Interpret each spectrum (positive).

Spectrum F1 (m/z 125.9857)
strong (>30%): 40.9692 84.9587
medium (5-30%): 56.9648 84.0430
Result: Likely inorganic or metal-containing ion. Eluted at 5.5 min.

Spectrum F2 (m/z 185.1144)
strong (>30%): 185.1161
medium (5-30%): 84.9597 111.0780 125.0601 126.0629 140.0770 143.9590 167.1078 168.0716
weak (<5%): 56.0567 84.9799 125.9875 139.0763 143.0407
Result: Likely inorganic or metal-containing ion. This scan alone may not settle the call. Eluted at 5.5 min.

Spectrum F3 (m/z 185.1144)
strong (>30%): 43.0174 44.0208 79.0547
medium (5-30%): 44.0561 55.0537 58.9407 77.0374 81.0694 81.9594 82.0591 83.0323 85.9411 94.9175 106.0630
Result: Likely inorganic or metal-containing ion. This scan alone may not settle the call. Eluted at 5.5 min.

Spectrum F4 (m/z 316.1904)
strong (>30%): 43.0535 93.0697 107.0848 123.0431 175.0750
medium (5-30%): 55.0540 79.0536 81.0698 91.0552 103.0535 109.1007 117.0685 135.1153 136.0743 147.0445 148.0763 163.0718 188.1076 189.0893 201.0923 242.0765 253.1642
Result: Tentatively CC1=C(CNC(Cc2ccc(O)cc2)C(=O)O)C(C)(C)CC=C1 (C19H25NO3, [M+H]+). Eluted at 5.5 min.
Ranked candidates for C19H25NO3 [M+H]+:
CC1=C(CNC(Cc2ccc(O)cc2)C(=O)O)C(C)(C)CC=C1 (0.54)
none of these (0.46)
Annotated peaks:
175.0750 C11H11O2+
147.0445 C9H7O2+
136.0743 C8H10NO+
123.0431 C7H7O2+
117.0685 C9H9+
109.1007 C8H13+
107.0848 C8H11+
103.0535 C8H7+
93.0697 C7H9+
81.0698 C6H9+
79.0536 C6H7+
55.0540 C4H7+
43.0535 C3H7+

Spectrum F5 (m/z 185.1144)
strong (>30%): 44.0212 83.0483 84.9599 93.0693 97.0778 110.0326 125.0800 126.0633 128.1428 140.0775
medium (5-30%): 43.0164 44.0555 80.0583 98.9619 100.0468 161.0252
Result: Likely inorganic or metal-containing ion. This scan alone may not settle the call. Eluted at 5.5 min.

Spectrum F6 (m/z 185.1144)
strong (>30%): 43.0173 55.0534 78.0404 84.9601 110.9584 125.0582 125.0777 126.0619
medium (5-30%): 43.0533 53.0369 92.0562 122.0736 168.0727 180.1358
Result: Likely inorganic or metal-containing ion. This scan alone may not settle the call. Eluted at 5.5 min.

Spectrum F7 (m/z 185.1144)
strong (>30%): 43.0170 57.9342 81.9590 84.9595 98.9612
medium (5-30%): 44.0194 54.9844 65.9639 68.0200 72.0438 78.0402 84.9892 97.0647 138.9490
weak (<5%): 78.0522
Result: Likely inorganic or metal-containing ion. This scan alone may not settle the call. Eluted at 5.5 min.

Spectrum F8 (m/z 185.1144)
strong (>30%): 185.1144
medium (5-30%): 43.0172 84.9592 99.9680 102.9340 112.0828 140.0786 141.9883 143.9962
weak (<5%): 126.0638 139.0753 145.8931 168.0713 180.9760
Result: Likely inorganic or metal-containing ion. This scan alone may not settle the call. Eluted at 5.5 min.

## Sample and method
Sample origin: Aspergillus section Flavi
MS platform: Agilent Quadrupole Time-of-Flight LC/MS
Study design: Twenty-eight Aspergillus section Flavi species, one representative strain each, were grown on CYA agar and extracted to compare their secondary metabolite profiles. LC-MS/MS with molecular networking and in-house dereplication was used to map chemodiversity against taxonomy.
Preparation in this study: Three-point inoculation on CYA, 7 days at 25 C in the dark; plugs extracted with isopropanol:ethyl acetate (1:3) with 1% formic acid, sonicated, dried, redissolved in methanol; Agilent QTOF LC-MS/MS, positive ESI.
Sample metadata: time: 7 days; medium: Czapek yeast agar (CYA); material: agar culture plugs; extract: isopropanol:ethyl acetate (1:3) with 1% formic acid
Study: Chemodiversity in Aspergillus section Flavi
